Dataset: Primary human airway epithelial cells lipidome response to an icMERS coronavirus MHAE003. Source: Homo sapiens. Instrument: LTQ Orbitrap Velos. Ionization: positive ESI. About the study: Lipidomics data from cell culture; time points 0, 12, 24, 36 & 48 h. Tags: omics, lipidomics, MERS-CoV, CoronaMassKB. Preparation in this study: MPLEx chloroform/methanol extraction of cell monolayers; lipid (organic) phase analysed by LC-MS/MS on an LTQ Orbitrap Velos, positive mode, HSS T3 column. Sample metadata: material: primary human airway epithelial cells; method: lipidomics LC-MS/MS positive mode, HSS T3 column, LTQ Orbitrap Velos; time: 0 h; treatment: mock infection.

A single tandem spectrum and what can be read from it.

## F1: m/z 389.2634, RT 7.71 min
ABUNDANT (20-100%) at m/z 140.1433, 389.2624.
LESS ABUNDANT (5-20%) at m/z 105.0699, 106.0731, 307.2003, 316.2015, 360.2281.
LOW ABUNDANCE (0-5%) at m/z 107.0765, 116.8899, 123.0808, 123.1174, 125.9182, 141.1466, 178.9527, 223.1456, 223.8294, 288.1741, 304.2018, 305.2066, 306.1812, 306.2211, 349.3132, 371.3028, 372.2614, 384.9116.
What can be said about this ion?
Small ions: 140.1433 C9H18N+, 105.0699 C8H9+. Formula: undetermined. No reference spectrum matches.
